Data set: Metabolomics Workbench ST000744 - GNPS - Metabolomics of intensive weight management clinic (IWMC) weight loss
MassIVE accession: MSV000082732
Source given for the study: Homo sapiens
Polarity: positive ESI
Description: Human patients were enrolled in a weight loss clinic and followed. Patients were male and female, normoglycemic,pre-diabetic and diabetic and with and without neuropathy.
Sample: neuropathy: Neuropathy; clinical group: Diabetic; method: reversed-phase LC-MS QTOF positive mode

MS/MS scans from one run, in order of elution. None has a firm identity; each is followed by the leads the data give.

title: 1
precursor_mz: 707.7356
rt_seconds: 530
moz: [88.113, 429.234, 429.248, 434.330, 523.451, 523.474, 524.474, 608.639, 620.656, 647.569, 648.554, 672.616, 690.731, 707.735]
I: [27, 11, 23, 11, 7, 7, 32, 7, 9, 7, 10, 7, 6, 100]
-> By mass alone: 88.113 C5H14N+.

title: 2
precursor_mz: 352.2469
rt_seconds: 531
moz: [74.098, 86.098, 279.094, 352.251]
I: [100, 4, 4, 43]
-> Ion formula probably C20H34NO4+. This scan alone may not settle the call.

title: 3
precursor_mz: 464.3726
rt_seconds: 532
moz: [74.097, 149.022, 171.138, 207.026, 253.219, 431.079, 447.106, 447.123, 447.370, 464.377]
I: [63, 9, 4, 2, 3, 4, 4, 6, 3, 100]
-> Formula candidates: C28H50NO4+, score 0.29. By mass alone: 171.138 C10H19O2+, 74.097 C4H12N+.

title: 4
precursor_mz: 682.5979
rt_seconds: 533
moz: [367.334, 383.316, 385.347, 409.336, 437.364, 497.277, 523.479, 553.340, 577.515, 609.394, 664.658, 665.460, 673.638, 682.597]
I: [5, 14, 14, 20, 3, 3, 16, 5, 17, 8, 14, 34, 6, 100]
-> Composition C41H80NO6+; not identified further. This scan alone may not settle the call.

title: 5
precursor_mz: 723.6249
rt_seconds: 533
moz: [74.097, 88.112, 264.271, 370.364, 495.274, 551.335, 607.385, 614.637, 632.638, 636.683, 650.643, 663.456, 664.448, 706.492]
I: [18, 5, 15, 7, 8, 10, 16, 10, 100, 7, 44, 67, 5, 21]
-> Ion formula probably C43H83N2O6+. This ion alone may not settle the call.

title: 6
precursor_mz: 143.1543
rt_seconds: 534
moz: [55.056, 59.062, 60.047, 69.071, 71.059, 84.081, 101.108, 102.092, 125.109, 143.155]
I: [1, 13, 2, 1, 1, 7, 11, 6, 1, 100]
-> Ion formula probably C8H19N2+. This ion alone may not settle the call.

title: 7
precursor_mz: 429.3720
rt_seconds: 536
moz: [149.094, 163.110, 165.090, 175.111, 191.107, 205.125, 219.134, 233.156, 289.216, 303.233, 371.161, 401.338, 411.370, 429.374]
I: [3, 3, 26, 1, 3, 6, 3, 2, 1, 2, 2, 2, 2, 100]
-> Composition C29H49O2+; not identified further. This scan alone may not settle the call.
Peak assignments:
  m/z 429.374 C29H49O2+ precursor
  m/z 303.233 C20H31O2+
  m/z 289.216 C19H29O2+
  m/z 191.107 C12H15O2+
  m/z 175.111 C12H15O+
  m/z 165.090 C10H13O2+
Candidates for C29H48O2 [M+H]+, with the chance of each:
  Cc1c(C)c2c(c(C)c1O)C=CC(C)(CCCC(C)CCCC(C)CCCC(C)C)O2, p=24%
  C=C(C)C(CCC(C)CCCC(C)C)CCC1(C)CCc2c(C)c(O)c(C)c(C)c2O1, p=4%
  not listed, p=72%

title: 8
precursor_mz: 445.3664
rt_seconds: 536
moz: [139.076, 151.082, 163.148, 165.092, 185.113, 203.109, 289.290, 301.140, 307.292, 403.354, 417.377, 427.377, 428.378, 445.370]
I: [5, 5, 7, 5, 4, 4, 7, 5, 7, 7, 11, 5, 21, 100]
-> Ion formula probably C29H49O3+. The call may need more than this one scan.

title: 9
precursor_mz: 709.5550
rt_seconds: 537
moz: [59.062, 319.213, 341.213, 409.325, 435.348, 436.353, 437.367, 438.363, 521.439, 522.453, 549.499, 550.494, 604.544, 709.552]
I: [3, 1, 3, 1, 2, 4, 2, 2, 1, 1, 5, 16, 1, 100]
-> Composition C47H74NaO3+; not identified further. This ion alone may not settle the call.

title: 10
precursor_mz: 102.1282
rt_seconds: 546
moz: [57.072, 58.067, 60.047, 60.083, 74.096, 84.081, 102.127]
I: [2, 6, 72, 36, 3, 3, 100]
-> Ion formula probably C6H16N+.

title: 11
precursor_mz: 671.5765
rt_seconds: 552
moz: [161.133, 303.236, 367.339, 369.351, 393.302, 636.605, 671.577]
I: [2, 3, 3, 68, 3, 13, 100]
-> Likely the lipid CE 20:5 (C47H74O2, [M+H]+). This scan alone may not settle the call.
Peak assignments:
  m/z 671.577 C47H75O2+ precursor
  m/z 369.351 C27H45+

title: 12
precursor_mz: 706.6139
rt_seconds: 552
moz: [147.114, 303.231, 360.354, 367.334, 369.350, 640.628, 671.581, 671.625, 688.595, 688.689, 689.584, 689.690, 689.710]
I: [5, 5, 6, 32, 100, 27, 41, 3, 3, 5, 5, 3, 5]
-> A weak lead: CE 20:4;O, C47H76O3, [M+NH4]+. This scan alone may not settle the call.
Peak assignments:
  m/z 689.584 C47H77O3+ (loss of NH3)
  m/z 369.350 C27H45+
  m/z 367.334 C27H43+
  m/z 303.231 C20H31O2+

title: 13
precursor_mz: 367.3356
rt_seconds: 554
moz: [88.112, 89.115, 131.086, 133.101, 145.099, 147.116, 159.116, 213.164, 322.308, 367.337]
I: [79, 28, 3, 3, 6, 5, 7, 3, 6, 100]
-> By mass alone: 159.116 C12H15+, 88.112 C5H14N+.

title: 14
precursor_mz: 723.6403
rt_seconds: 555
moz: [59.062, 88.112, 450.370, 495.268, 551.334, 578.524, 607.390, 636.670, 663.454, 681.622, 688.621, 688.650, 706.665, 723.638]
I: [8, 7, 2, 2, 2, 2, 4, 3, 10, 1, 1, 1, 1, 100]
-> Ion formula probably C47H83N2O3+. This ion alone may not settle the call.

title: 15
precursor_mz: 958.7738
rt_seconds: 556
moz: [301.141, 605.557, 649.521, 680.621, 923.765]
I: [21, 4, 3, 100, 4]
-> Ion formula probably C56H105NNaO9+. This ion alone may not settle the call.
Peak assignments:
  m/z 680.621 C42H82NO5+

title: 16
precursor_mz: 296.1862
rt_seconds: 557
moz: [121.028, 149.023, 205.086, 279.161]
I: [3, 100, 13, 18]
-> [M+NH4]+ of C16H22O4; probably Dibutyl phthalate, CCCCOC(=O)c1ccccc1C(=O)OCCCC or a near isomer. Likely class: Benzene and substituted derivatives.
Peak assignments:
  m/z 149.023 C8H5O3+
Candidates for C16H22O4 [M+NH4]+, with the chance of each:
  Dibutyl phthalate, CCCCOC(=O)c1ccccc1C(=O)OCCCC, p=45%
  Diisobutyl phthalate, CC(C)COC(=O)c1ccccc1C(=O)OCC(C)C, p=3%
  not listed, p=52%

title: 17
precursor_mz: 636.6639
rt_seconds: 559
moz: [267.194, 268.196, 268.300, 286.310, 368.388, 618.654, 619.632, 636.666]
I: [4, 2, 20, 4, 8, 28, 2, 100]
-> Tentatively N-[(2S,3R)-3-hydroxyoctadecan-2-yl]tetracosanamide, CCCCCCCCCCCCCCCCCCCCCCCC(=O)NC(C)C(O)CCCCCCCCCCCCCCC or a related isomer (C42H85NO2, [M+H]+).
Peak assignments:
  m/z 636.666 C42H86NO2+ precursor
  m/z 618.654 C42H84NO+ (loss of H2O)
  m/z 368.388 C24H50NO+
  m/z 286.310 C18H40NO+
  m/z 268.300 C18H38N+
Candidates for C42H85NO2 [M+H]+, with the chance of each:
  N-[(2S,3R)-3-hydroxyoctadecan-2-yl]tetracosanamide, CCCCCCCCCCCCCCCCCCCCCCCC(=O)NC(C)C(O)CCCCCCCCCCCCCCC, p=53%
  N-(1-hydroxyoctadecan-2-yl)tetracosanamide, CCCCCCCCCCCCCCCCCCCCCCCC(=O)NC(CO)CCCCCCCCCCCCCCCC, p=5%
  not listed, p=42%

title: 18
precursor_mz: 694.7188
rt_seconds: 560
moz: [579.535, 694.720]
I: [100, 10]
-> Reads as inorganic or metal-containing ion.

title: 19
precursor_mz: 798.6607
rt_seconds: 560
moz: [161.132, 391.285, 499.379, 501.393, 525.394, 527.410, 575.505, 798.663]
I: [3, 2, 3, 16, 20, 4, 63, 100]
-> Ion formula probably C50H88NO6+.
Peak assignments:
  m/z 798.663 C50H88NO6+ precursor
  m/z 527.410 C34H55O4+
  m/z 525.394 C34H53O4+
  m/z 501.393 C32H53O4+
  m/z 161.132 C12H17+

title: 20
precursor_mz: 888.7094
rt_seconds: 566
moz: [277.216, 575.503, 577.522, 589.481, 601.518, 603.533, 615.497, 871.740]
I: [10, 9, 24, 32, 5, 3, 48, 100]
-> Composition C57H94NO6+; not identified further. Likely class: Glycerolipids.
Peak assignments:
  m/z 615.497 C39H67O5+
  m/z 601.518 C39H69O4+
  m/z 589.481 C37H65O5+
  m/z 577.522 C40H67NO+•
  m/z 575.503 C37H67O4+
  m/z 277.216 C18H29O2+

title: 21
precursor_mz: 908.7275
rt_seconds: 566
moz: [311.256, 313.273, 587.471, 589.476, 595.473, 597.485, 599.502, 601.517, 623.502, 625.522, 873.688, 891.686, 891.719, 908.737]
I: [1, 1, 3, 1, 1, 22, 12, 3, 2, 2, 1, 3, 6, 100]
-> C57H98NO7+; most likely C57H94O7 as [M+NH4]+. No structure assigned. Likely class: Glycerolipids.
Peak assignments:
  m/z 908.737 C57H98NO7+ precursor
  m/z 625.522 C41H69O4+
  m/z 623.502 C41H67O4+
  m/z 601.517 C39H69O4+
  m/z 599.502 C39H67O4+
  m/z 597.485 C39H65O4+
  m/z 313.273 C19H37O3+
  m/z 311.256 C19H35O3+

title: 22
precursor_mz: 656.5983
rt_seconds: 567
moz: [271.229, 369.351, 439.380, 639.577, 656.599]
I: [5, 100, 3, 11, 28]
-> C43H78NO3+; most likely C43H74O3 as [M+NH4]+. No structure assigned.
Peak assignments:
  m/z 656.599 C43H78NO3+ precursor
  m/z 369.351 C27H45+

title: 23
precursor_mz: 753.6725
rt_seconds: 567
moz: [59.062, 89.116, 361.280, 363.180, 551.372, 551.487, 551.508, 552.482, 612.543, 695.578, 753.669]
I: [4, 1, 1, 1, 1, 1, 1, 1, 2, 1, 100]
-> Composition C45H89N2O6+; not identified further. This ion alone may not settle the call.

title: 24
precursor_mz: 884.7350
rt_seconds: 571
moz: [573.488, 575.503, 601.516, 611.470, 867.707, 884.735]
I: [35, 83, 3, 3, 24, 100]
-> Ion formula probably C55H98NO7+.
Peak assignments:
  m/z 884.735 C55H98NO7+ precursor
  m/z 867.707 C55H95O7+ (loss of NH3)
  m/z 611.470 C39H63O5+
  m/z 575.503 C37H67O4+
  m/z 573.488 C37H65O4+

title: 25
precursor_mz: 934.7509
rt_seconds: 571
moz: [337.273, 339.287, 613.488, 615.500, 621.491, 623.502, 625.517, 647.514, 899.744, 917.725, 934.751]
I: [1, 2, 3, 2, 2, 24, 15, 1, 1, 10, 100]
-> C59H100NO7+; most likely C59H96O7 as [M+NH4]+. No structure assigned. Likely class: Glycerolipids.
Peak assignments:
  m/z 934.751 C59H100NO7+ precursor
  m/z 917.725 C59H97O7+ (loss of NH3)
  m/z 625.517 C41H69O4+
  m/z 623.502 C41H67O4+
  m/z 339.287 C21H39O3+
  m/z 337.273 C21H37O3+

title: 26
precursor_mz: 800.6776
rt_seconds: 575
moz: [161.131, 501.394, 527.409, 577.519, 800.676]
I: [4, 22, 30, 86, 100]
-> Ion formula probably C50H90NO6+.
Peak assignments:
  m/z 800.676 C50H90NO6+ precursor
  m/z 577.519 C37H69O4+
  m/z 527.409 C34H55O4+
  m/z 501.394 C32H53O4+
  m/z 161.131 C12H17+

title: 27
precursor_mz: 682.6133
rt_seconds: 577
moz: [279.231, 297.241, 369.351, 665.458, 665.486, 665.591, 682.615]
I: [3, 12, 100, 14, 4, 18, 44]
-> Likely the lipid CE 18:2;O (C45H76O3, [M+NH4]+). This scan alone may not settle the call.
Peak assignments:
  m/z 682.615 C45H80NO3+ precursor
  m/z 369.351 C27H45+
  m/z 297.241 C18H33O3+

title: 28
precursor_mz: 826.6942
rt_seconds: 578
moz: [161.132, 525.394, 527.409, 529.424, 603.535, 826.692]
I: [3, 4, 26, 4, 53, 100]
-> Ion formula probably C52H92NO6+.
Peak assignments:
  m/z 826.692 C52H92NO6+ precursor
  m/z 603.535 C39H71O4+
  m/z 529.424 C34H57O4+
  m/z 527.409 C34H55O4+
  m/z 525.394 C34H53O4+
  m/z 161.132 C12H17+

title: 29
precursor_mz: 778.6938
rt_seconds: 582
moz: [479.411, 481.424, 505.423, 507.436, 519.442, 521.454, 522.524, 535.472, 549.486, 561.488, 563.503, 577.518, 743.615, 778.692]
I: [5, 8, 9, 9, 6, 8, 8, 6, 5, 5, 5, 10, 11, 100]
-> Composition C48H92NO6+; not identified further.
Peak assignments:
  m/z 778.692 C48H92NO6+ precursor
  m/z 577.518 C37H69O4+
  m/z 563.503 C36H67O4+
  m/z 561.488 C36H65O4+
  m/z 549.486 C35H65O4+
  m/z 535.472 C34H63O4+
  m/z 522.524 C34H68NO2+
  m/z 521.454 C33H61O4+
  m/z 519.442 C33H59O4+
  m/z 505.423 C32H57O4+
  m/z 481.424 C30H57O4+
  m/z 479.411 C30H55O4+
